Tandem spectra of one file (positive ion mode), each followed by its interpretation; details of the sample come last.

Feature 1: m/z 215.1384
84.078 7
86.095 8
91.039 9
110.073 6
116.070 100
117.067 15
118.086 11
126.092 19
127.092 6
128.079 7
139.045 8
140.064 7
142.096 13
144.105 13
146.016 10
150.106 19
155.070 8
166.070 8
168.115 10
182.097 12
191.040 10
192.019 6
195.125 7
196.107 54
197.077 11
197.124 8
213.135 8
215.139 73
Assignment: Ion formula probably C10H19N2O3+. RT = 0.6 min

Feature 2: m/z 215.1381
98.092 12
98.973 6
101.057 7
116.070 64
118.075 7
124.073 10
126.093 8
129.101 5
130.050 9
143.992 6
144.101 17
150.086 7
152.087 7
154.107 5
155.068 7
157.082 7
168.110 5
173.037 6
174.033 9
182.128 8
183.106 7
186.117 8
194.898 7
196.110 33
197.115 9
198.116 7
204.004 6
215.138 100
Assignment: Ion formula probably C10H19N2O3+. RT = 0.6 min

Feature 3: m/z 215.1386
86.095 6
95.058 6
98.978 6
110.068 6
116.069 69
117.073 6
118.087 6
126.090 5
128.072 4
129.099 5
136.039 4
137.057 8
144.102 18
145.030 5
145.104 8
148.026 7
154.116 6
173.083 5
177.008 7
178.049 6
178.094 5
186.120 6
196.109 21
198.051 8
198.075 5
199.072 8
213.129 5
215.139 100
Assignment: Ion C10H19N2O3+, likely [M+H]+ of C10H18N2O3; structure open. Likely class: Carboxylic acids and derivatives. Estimated probability 0.83. RT = 0.7 min

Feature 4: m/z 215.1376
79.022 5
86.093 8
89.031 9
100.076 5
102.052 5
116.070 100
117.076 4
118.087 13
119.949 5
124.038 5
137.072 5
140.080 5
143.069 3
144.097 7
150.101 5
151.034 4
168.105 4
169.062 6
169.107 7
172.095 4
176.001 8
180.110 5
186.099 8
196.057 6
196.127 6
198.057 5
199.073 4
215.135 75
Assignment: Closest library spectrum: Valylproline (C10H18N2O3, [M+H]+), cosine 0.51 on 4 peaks; too weak to name it. Low-mass fragments fit 116.070 C5H10NO2+. RT = 0.7 min

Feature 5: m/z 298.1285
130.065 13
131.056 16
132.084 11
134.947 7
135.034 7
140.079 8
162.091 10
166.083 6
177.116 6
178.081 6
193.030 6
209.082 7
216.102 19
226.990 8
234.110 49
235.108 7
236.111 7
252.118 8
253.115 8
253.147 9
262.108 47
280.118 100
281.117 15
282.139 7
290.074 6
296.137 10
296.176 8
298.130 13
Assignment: Ion C14H20NO6+, likely [M+H]+ of C14H19NO6; structure open. Estimated probability 0.78. RT = 0.8 min

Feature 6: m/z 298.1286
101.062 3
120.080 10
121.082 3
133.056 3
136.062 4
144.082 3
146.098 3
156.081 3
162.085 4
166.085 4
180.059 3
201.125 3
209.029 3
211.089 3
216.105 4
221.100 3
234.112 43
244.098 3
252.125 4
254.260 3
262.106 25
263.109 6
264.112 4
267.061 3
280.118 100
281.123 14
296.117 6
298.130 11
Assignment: Ion C14H20NO6+, likely [M+H]+ of C14H19NO6; structure open. Likely class: Carboxylic acids and derivatives. Estimated probability 0.89. RT = 0.8 min.
Chance of each structure for C14H19NO6 [M+H]+: 24% O=C(O)C(Cc1ccccc1)NCC1(O)OCC(O)C1O; 19% O=C(O)C(Cc1ccccc1)NCC(=O)C(O)C(O)CO; 57% other

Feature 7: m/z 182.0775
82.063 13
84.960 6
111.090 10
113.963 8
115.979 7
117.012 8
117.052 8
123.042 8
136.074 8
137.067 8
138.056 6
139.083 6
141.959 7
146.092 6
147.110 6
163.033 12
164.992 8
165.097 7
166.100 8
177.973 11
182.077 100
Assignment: Ion formula probably C7H13NNaO3+. A better scan would help confirm this. RT = 0.8 min

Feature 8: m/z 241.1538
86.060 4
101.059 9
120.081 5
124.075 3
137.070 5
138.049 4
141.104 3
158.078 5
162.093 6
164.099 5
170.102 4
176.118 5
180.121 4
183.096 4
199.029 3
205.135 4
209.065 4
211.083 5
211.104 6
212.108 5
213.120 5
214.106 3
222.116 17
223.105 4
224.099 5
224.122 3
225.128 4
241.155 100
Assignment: Low-mass fragments fit 124.075 C7H10NO+, 86.060 C4H8NO+. RT = 0.8 min

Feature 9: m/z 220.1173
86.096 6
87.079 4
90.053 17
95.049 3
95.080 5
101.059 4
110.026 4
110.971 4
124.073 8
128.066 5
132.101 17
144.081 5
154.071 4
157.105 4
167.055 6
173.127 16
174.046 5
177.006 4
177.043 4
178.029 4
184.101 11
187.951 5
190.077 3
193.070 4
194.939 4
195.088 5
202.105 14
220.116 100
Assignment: Ion C9H18NO5+, likely [M+H]+ of C9H17NO5; structure open. RT = 0.8 min

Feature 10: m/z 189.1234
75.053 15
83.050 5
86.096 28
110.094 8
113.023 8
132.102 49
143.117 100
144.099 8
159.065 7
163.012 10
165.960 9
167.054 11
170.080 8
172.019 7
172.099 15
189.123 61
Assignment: Ion C8H17N2O3+, likely [M+H]+ of C8H16N2O3; structure open. Likely class: Carboxylic acids and derivatives. A better scan would help confirm this. Estimated probability 0.88. RT = 0.8 min.
Chance of each structure for C8H16N2O3 [M+H]+: 15% Gly-Ile, CCC(C)C(NC(=O)CN)C(=O)O; 12% Gly-Leu, CC(C)CC(NC(=O)CN)C(=O)O; 73% other

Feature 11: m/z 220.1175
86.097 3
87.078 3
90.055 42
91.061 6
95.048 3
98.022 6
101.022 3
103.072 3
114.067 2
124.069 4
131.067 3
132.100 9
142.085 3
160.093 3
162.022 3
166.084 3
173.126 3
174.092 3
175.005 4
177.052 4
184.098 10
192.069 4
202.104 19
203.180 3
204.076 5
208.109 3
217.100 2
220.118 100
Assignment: Tentatively pantothenic acid, CC(C)(CO)C(O)C(=O)NCCC(=O)O (C9H17NO5, [M+H]+). RT = 0.9 min

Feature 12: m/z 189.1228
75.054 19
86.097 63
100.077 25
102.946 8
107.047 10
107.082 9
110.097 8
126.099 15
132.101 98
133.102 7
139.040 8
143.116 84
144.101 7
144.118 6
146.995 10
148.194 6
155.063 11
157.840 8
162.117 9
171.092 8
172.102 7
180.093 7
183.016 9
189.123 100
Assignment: [M+H]+ of C8H16N2O3; probably Gly-Leu, CC(C)CC(NC(=O)CN)C(=O)O or a near isomer. Likely class: Carboxylic acids and derivatives. A better scan would help confirm this. Estimated probability 0.76. RT = 0.9 min.
Chance of each structure for C8H16N2O3 [M+H]+: 76% Gly-Leu, CC(C)CC(NC(=O)CN)C(=O)O; 3% Gly-Ile, CCC(C)C(NC(=O)CN)C(=O)O; 21% other

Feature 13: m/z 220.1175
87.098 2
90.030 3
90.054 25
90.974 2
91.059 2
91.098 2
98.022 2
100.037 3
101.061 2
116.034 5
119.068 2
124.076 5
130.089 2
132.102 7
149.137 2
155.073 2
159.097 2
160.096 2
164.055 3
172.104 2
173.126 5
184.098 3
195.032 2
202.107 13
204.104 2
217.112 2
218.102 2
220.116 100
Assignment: Tentatively pantothenic acid, CC(C)(CO)C(O)C(=O)NCCC(=O)O (C9H17NO5, [M+H]+). Estimated probability 0.58. RT = 0.9 min.
Chance of each structure for C9H17NO5 [M+H]+: 58% pantothenic acid, CC(C)(CO)C(O)C(=O)NCCC(=O)O; 42% other

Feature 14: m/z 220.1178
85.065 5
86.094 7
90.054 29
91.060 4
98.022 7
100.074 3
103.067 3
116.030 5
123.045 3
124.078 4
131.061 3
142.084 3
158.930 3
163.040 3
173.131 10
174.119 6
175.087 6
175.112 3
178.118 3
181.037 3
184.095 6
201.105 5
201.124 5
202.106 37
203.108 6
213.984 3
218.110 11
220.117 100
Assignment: Tentatively pantothenic acid, CC(C)(CO)C(O)C(=O)NCCC(=O)O (C9H17NO5, [M+H]+). Estimated probability 0.58. RT = 0.9 min.
Chance of each structure for C9H17NO5 [M+H]+: 58% pantothenic acid, CC(C)(CO)C(O)C(=O)NCCC(=O)O; 42% other

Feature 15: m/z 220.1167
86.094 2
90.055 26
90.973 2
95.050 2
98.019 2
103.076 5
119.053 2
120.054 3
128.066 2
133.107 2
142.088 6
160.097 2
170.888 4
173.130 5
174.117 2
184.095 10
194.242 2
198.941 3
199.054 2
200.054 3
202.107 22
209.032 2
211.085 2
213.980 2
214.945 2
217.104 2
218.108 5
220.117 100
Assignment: Tentatively pantothenic acid, CC(C)(CO)C(O)C(=O)NCCC(=O)O (C9H17NO5, [M+H]+). Estimated probability 0.58. RT = 0.9 min.
Chance of each structure for C9H17NO5 [M+H]+: 58% pantothenic acid, CC(C)(CO)C(O)C(=O)NCCC(=O)O; 42% other

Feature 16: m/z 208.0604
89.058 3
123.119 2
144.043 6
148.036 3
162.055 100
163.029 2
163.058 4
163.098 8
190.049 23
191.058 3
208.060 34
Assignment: Ion C10H10NO4+, likely [M+H]+ of C10H9NO4; structure open. A better scan would help confirm this. Estimated probability 0.92. RT = 1.0 min.
Chance of each structure for C10H9NO4 [M+H]+: 11% 2-(6-hydroxy-2-oxo-1,3-dihydroindol-3-yl)acetic acid, O=C(O)CC1C(=O)Nc2cc(O)ccc21; 5% 2-(7-hydroxy-2-oxo-1,3-dihydroindol-3-yl)acetic acid, O=C(O)CC1C(=O)Nc2c(O)cccc21; 5% 2-(5-hydroxy-2-oxo-1,3-dihydroindol-3-yl)acetic acid, O=C(O)CC1C(=O)Nc2ccc(O)cc21 (in silico); 79% other

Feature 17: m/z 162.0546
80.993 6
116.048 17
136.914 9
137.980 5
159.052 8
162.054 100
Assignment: The ion is C9H8NO2+. Possibly formed in the source. RT = 1.0 min

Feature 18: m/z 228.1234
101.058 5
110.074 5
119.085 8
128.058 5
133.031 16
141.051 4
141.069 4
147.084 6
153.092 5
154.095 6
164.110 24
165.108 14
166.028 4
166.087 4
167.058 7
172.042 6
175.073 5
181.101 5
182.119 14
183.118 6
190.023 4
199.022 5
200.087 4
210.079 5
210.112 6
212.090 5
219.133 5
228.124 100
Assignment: Losses from the precursor: H2O to 210.112, C2H5NO2 to 153.092. Low-mass fragments fit 119.085 C9H11+. RT = 1.0 min

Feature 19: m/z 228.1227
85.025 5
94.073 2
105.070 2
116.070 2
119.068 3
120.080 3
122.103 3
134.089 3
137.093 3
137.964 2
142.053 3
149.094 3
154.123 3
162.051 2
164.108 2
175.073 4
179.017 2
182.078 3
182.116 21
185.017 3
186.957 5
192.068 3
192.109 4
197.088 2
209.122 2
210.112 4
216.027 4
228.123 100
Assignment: The ion is C11H18NO4+. RT = 1.0 min

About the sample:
Source: Homo sapiens
Mass spectrometer: maXis
Study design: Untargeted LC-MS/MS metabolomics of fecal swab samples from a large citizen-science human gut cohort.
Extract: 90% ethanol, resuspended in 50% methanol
Clinical group: healthy
Material: feces
Project: AmericanGut3K dataset
Tags: Fecal
